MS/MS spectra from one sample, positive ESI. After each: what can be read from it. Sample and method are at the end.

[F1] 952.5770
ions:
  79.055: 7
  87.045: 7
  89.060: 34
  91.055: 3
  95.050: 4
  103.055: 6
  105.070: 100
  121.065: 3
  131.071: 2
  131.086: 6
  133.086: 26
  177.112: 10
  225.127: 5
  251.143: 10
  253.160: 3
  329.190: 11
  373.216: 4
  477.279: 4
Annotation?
Small ions: 133.086 C6H13O3+, 131.086 C10H11+, 105.070 C8H9+, 103.055 C8H7+, 89.060 C4H9O2+, 87.045 C4H7O2+, 79.055 C6H7+. Collision energy 27.5.

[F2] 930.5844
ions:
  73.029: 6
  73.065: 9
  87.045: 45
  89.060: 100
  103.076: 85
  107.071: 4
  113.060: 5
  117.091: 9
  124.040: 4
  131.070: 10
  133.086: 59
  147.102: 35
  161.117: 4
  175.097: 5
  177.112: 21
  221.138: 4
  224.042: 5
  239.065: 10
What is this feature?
Likely formula C41H84O21 ([M+NH4]+, ion C41H88NO21+). Collision energy 27.5.
Candidates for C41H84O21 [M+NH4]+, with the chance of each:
  COCCOCCOCCOCCOCCOCCOCCOCCOCCOCCOCCOCCOCCOCCOCCOCCOCCOCCOCCOCCO, p=49%
  something else, p=51%
Fragment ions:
  221.138 C10H21O5+
  177.112 C8H17O4+
  175.097 C8H15O4+
  147.102 C7H15O3+
  133.086 C6H13O3+
  131.070 C6H11O3+
  117.091 C6H13O2+
  113.060 C6H9O2+
  103.076 C5H11O2+
  89.060 C4H9O2+
  87.045 C4H7O2+
  73.065 C4H9O+
  73.029 C3H5O2+

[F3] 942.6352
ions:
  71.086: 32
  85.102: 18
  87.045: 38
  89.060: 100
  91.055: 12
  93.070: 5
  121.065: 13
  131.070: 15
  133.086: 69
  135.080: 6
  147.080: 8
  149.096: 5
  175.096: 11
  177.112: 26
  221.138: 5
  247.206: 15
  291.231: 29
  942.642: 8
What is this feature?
[M+NH4]+ of C47H88O17; a weak lead is CCCCCCCCCc1ccc(OCCOCCOCCOCCOCCOCCOCCOCCOCCOCCOCCOCCOCCOCCOCCOCCO)cc1 or something close to it. Collision energy 27.5.
Candidates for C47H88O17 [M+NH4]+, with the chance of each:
  CCCCCCCCCc1ccc(OCCOCCOCCOCCOCCOCCOCCOCCOCCOCCOCCOCCOCCOCCOCCOCCO)cc1, p=37%
  CCCCCCC(C)(C)c1ccc(OCCOCCOCCOCCOCCOCCOCCOCCOCCOCCOCCOCCOCCOCCOCCOCCO)cc1, p=7%
  CCCCCC(C)(CC)c1ccc(OCCOCCOCCOCCOCCOCCOCCOCCOCCOCCOCCOCCOCCOCCOCCOCCO)cc1, p=6%
  CCCC(C)(CC(C)C)c1ccc(OCCOCCOCCOCCOCCOCCOCCOCCOCCOCCOCCOCCOCCOCCOCCOCCO)cc1, p=6%
  something else, p=44%
Fragment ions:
  942.642 precursor
  291.231 C19H31O2+
  247.206 C17H27O+
  221.138 C10H21O5+
  177.112 C8H17O4+
  175.096 C8H15O4+
  149.096 C10H13O+
  147.080 C10H11O+
  135.080 C9H11O+
  133.086 C6H13O3+
  131.070 C6H11O3+
  121.065 C8H9O+
  93.070 C7H9+
  91.055 C7H7+
  89.060 C4H9O2+
  87.045 C4H7O2+
  85.102 C6H13+
  71.086 C5H11+

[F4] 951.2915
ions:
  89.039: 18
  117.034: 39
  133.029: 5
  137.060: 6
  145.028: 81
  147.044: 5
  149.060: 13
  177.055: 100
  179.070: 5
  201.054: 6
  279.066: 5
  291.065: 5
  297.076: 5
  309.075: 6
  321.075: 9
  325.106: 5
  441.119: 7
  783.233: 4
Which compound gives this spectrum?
Best ion formula, uncertain: C47H51O21+. Likely class: Cinnamic acids and derivatives. Collision energy 27.5.
Fragment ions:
  783.233 C35H43O20+ loss of C12H8O
  441.119 C23H21O9+
  321.075 C19H13O5+
  309.075 C18H13O5+
  297.076 C17H13O5+
  291.065 C18H11O4+
  279.066 C17H11O4+
  201.054 C12H9O3+
  179.070 C10H11O3+
  177.055 C10H9O3+
  149.060 C9H9O2+
  147.044 C9H7O2+
  145.028 C9H5O2+
  137.060 C8H9O2+
  133.029 C8H5O2+
  117.034 C8H5O+
  89.039 C7H5+

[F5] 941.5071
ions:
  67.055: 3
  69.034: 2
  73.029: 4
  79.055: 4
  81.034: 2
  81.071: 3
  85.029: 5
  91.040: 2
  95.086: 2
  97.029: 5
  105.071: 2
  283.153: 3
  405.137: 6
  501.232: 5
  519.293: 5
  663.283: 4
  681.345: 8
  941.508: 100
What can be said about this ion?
Likely formula C46H78O18 ([M+Na]+, ion C46H78NaO18+). Collision energy 27.5.
Fragment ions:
  941.508 precursor
  681.345 C33H54NaO13+
  663.283 C28H48NaO16+
  519.293 C27H44NaO8+
  405.137 C15H26NaO11+
  283.153 C13H24NaO5+
  105.071 C8H9+
  97.029 C5H5O2+
  95.086 C7H11+
  91.040 C3H7O3+
  85.029 C4H5O2+
  81.071 C6H9+
  81.034 C5H5O+
  79.055 C6H7+
  73.029 C3H5O2+
  69.034 C4H5O+
  67.055 C5H7+

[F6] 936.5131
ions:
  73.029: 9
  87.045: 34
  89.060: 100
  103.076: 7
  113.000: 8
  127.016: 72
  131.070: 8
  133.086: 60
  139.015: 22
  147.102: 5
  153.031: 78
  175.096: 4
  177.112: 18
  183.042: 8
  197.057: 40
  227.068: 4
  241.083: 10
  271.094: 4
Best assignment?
Small ions: 133.086 C6H13O3+, 131.070 C6H11O3+, 103.076 C5H11O2+, 89.060 C4H9O2+, 87.045 C4H7O2+. Collision energy 27.5.

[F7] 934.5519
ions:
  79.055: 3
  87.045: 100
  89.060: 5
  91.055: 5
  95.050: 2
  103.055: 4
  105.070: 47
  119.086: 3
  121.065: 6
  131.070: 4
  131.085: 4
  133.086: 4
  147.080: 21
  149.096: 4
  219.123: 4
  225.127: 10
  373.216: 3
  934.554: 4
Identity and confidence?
Small ions: 121.065 C8H9O+, 105.070 C8H9+, 91.055 C7H7+, 89.060 C4H9O2+, 87.045 C4H7O2+. Collision energy 27.5.

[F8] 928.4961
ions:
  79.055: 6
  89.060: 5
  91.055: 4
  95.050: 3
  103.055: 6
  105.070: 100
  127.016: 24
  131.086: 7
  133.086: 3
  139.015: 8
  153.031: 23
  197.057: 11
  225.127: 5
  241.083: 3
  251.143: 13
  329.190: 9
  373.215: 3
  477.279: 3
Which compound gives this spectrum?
Small ions: 131.086 C10H11+, 105.070 C8H9+, 103.055 C8H7+, 89.060 C4H9O2+, 79.055 C6H7+. Collision energy 27.5.

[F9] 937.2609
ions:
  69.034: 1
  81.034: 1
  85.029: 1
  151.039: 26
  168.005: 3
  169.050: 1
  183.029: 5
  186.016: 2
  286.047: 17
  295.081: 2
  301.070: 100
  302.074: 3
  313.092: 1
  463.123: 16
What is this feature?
Best ion formula, uncertain: C42H49O24+. Collision energy 27.5.
Fragment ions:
  463.123 C22H23O11+
  301.070 C16H13O6+
  286.047 C15H10O6+•
  183.029 C8H7O5+
  151.039 C8H7O3+

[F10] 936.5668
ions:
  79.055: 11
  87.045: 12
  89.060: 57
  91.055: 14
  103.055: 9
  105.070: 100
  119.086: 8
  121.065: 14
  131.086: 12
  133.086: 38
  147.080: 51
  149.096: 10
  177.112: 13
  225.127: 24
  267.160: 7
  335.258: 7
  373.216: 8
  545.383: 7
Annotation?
Best ion formula, uncertain: C50H82NO15+. Collision energy 27.5.
Fragment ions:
  545.383 C33H53O6+
  373.216 C26H29O2+
  335.258 C21H35O3+
  267.160 C15H23O4+
  225.127 C16H17O+
  177.112 C8H17O4+
  149.096 C10H13O+
  147.080 C10H11O+
  133.086 C6H13O3+
  131.086 C10H11+
  121.065 C8H9O+
  119.086 C9H11+
  105.070 C8H9+
  103.055 C8H7+
  91.055 C7H7+
  89.060 C4H9O2+
  87.045 C4H7O2+
  79.055 C6H7+

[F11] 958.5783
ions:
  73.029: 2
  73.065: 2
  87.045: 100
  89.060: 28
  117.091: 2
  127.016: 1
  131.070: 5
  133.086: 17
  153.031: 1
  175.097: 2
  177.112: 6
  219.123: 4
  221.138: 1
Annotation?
Small ions: 133.086 C6H13O3+, 89.060 C4H9O2+, 87.045 C4H7O2+. Collision energy 27.5.

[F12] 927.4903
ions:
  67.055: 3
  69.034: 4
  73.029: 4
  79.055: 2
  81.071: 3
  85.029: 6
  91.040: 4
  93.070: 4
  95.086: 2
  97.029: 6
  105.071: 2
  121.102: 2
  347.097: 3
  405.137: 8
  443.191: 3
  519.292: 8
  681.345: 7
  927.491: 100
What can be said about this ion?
Likely formula C45H76O18 ([M+Na]+, ion C45H76NaO18+). Collision energy 27.5.
Fragment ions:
  927.491 precursor
  681.345 C33H54NaO13+
  519.292 C27H44NaO8+
  405.137 C15H26NaO11+
  347.097 C14H19O10+
  121.102 C9H13+
  105.071 C8H9+
  97.029 C5H5O2+
  95.086 C7H11+
  93.070 C7H9+
  91.040 C3H7O3+
  85.029 C4H5O2+
  81.071 C6H9+
  79.055 C6H7+
  73.029 C3H5O2+
  69.034 C4H5O+
  67.055 C5H7+

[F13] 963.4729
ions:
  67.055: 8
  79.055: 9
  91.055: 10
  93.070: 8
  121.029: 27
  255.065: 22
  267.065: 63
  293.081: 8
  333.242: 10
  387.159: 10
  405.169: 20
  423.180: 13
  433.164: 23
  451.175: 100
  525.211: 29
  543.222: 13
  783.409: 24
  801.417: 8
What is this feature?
Neutral losses: C6H12O6 to 783.409. Small ions: 93.070 C7H9+, 91.055 C7H7+, 79.055 C6H7+. Collision energy 27.5.

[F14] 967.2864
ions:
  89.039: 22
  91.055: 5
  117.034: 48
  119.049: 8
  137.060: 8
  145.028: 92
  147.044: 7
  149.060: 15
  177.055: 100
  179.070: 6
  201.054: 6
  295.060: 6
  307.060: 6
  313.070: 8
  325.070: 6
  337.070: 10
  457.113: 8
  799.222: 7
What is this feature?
Best ion formula, uncertain: C47H51O22+. Likely class: Cinnamic acids and derivatives. Collision energy 27.5.
Fragment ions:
  799.222 C42H39O16+ loss of C5H12O6
  457.113 C23H21O10+
  325.070 C18H13O6+
  313.070 C17H13O6+
  307.060 C18H11O5+
  295.060 C17H11O5+
  201.054 C12H9O3+
  179.070 C10H11O3+
  177.055 C10H9O3+
  149.060 C9H9O2+
  147.044 C9H7O2+
  145.028 C9H5O2+
  137.060 C8H9O2+
  119.049 C8H7O+
  117.034 C8H5O+
  91.055 C7H7+
  89.039 C7H5+

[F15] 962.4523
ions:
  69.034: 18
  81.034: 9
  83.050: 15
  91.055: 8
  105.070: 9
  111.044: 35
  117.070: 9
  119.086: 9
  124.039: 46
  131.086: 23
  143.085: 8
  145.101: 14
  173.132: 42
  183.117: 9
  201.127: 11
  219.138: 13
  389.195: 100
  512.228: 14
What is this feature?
Small ions: 173.132 C13H17+, 145.101 C11H13+, 143.085 C11H11+, 131.086 C10H11+, 124.039 C6H6NO2+, 119.086 C9H11+, 117.070 C9H9+, 111.044 C6H7O2+, 105.070 C8H9+, 91.055 C7H7+, 83.050 C5H7O+, 81.034 C5H5O+. Collision energy 27.5.

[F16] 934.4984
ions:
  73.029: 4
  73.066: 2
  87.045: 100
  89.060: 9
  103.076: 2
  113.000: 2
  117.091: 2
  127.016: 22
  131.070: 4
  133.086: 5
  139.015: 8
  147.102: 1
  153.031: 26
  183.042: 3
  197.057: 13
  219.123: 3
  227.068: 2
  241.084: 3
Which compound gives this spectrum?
Small ions: 89.060 C4H9O2+, 87.045 C4H7O2+. Collision energy 27.5.

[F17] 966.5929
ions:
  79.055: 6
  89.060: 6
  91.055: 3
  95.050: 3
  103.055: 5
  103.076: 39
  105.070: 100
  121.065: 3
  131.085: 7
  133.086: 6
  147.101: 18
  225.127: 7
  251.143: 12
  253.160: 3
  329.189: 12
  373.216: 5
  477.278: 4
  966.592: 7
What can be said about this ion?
Small ions: 147.101 C7H15O3+, 133.086 C6H13O3+, 131.085 C10H11+, 105.070 C8H9+, 103.076 C5H11O2+, 89.060 C4H9O2+, 79.055 C6H7+. Collision energy 27.5.

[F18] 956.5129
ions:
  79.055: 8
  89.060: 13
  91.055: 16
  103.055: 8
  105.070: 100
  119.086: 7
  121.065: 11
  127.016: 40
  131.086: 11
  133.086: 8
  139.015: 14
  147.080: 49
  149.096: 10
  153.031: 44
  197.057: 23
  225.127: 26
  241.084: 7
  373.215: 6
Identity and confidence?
Small ions: 149.096 C10H13O+, 133.086 C6H13O3+, 131.086 C10H11+, 121.065 C8H9O+, 119.086 C9H11+, 105.070 C8H9+, 103.055 C8H7+, 91.055 C7H7+, 89.060 C4H9O2+, 79.055 C6H7+. Collision energy 27.5.

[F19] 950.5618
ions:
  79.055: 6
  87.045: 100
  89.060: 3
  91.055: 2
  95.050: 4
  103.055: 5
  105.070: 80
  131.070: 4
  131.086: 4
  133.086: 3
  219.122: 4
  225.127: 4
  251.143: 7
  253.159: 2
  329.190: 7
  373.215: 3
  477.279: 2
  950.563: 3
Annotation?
Small ions: 105.070 C8H9+, 103.055 C8H7+, 87.045 C4H7O2+, 79.055 C6H7+. Collision energy 27.5.

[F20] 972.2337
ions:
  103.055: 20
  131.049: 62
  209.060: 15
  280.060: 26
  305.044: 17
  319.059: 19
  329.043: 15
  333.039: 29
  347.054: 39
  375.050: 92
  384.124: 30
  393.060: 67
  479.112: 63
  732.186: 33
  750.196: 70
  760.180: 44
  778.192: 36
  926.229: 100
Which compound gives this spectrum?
Neutral losses: CH2O2 to 926.229. Small ions: 103.055 C8H7+. Collision energy 27.5.

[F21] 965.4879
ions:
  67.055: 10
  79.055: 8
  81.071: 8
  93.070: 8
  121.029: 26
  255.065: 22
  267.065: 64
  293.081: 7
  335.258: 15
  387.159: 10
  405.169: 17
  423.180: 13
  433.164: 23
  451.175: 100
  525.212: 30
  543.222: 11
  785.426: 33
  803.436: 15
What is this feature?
Neutral losses: C6H10O5 to 803.436, C6H12O6 to 785.426. Small ions: 93.070 C7H9+, 81.071 C6H9+, 79.055 C6H7+. Collision energy 27.5.

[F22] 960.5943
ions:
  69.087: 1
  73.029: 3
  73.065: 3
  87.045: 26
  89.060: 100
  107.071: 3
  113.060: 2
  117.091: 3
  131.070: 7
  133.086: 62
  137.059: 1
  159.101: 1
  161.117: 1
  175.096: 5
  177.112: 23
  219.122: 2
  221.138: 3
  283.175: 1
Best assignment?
[M+NH4]+ of C42H86O22, probably OCCOCCOCCOCCOCCOCCOCCOCCOCCOCCOCCOCCOCCOCCOCCOCCOCCOCCOCCOCCOCCO. Likely class: Organooxygen compounds. Collision energy 27.5.
Candidates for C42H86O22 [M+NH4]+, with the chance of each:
  OCCOCCOCCOCCOCCOCCOCCOCCOCCOCCOCCOCCOCCOCCOCCOCCOCCOCCOCCOCCOCCO, p=77%
  something else, p=23%
Fragment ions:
  177.112 C8H17O4+ (*CCOCCOCCOCCO)
  175.096 C8H15O4+
  133.086 C6H13O3+ (*CCOCCOCCO)
  131.070 C6H11O3+
  89.060 C4H9O2+ (*CCOCCO)
  87.045 C4H7O2+

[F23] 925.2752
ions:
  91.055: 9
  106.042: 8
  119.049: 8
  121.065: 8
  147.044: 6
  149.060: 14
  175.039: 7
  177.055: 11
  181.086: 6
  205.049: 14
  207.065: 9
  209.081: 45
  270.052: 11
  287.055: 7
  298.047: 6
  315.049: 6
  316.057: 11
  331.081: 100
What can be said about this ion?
Small ions: 121.065 C8H9O+, 91.055 C7H7+. Collision energy 27.5.

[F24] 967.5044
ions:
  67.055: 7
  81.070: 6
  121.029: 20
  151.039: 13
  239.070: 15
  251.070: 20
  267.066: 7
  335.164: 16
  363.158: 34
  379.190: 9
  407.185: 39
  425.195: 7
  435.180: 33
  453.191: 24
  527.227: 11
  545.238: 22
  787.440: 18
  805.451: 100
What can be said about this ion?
Neutral losses: C6H10O5 to 805.451, C6H12O6 to 787.440. Small ions: 81.070 C6H9+. Collision energy 27.5.

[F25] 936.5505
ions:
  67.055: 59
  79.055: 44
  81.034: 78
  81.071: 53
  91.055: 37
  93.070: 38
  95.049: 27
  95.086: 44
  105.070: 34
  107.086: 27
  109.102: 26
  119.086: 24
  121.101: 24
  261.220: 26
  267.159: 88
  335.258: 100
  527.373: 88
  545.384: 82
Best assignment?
Small ions: 121.101 C9H13+, 119.086 C9H11+, 109.102 C8H13+, 107.086 C8H11+, 105.070 C8H9+, 95.086 C7H11+, 95.049 C6H7O+, 93.070 C7H9+, 91.055 C7H7+, 81.071 C6H9+, 81.034 C5H5O+, 79.055 C6H7+. Collision energy 27.5.

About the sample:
Source given for the study: Scutellaria barbata
MS platform: Q Exactive
Study: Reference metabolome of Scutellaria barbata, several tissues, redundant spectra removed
